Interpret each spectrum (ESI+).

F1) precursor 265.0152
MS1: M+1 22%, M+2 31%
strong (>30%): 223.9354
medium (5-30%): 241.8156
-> Likely inorganic or metal-containing ion. This scan alone may not settle the call. Observed at 596 s. Energy setting: 35.

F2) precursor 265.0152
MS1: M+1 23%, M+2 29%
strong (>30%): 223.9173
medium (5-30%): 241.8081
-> Likely inorganic or metal-containing ion. This scan alone may not settle the call. Observed at 603 s. Energy setting: 35.

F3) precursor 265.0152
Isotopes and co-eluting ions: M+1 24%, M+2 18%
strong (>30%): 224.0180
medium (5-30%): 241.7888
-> Likely inorganic or metal-containing ion. This scan alone may not settle the call. Observed at 592 s. Energy setting: 35.

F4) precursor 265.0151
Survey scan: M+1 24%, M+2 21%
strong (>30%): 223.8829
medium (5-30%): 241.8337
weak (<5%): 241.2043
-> Likely inorganic or metal-containing ion. This scan alone may not settle the call. Observed at 602 s. Energy setting: 35.

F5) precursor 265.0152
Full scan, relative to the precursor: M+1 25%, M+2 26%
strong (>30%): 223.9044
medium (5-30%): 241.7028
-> Likely inorganic or metal-containing ion. This scan alone may not settle the call. Observed at 597 s. Energy setting: 35.

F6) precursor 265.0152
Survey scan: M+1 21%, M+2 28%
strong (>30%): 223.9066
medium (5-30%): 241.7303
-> Likely inorganic or metal-containing ion. This scan alone may not settle the call. Observed at 600 s. Energy setting: 35.

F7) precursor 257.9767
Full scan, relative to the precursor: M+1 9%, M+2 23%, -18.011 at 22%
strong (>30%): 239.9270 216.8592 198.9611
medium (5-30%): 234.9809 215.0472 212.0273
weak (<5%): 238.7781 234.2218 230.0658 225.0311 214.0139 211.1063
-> Likely inorganic or metal-containing ion. Observed at 606 s. Energy setting: 35.

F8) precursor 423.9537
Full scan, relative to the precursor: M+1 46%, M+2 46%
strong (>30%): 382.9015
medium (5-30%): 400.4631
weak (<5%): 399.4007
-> Likely inorganic or metal-containing ion. This scan alone may not settle the call. Observed at 587 s. Energy setting: 35.

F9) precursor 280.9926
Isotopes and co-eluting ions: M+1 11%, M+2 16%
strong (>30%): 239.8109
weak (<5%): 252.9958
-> Likely inorganic or metal-containing ion. Observed at 599 s. Energy setting: 35.

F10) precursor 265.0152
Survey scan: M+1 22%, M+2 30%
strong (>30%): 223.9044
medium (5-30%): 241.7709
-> Likely inorganic or metal-containing ion. Observed at 599 s. Energy setting: 35.

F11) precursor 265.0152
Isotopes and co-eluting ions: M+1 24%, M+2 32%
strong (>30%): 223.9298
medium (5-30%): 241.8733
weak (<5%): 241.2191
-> Likely inorganic or metal-containing ion. This scan alone may not settle the call. Observed at 594 s. Energy setting: 35.

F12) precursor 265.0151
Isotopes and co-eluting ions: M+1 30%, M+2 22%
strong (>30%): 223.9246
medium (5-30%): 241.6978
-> Likely inorganic or metal-containing ion. This scan alone may not settle the call. Observed at 605 s. Energy setting: 35.

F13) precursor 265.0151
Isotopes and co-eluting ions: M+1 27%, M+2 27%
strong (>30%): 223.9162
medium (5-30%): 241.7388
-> Likely inorganic or metal-containing ion. This scan alone may not settle the call. Observed at 607 s. Energy setting: 35.

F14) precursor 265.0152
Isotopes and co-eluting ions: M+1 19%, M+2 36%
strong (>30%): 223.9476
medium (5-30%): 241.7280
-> Likely inorganic or metal-containing ion. This scan alone may not settle the call. Observed at 589 s. Energy setting: 35.

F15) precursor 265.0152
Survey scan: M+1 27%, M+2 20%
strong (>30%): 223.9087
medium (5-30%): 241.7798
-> Likely inorganic or metal-containing ion. This scan alone may not settle the call. Observed at 591 s. Energy setting: 35.

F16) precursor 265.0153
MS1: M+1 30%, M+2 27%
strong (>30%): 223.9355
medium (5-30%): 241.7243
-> Likely inorganic or metal-containing ion. This scan alone may not settle the call. Observed at 588 s. Energy setting: 35.

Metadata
Listed for the study as a whole: Petroselinum crispum, blank sample
MS platform: LTQ-FT (Thermo Fisher Scientific)
Sample metadata: tissue: shoot; organism: Petroselinum crispum; treatment: cultivation shelf grown, 34S labeled
Dataset: LC-MS analysis of parsley
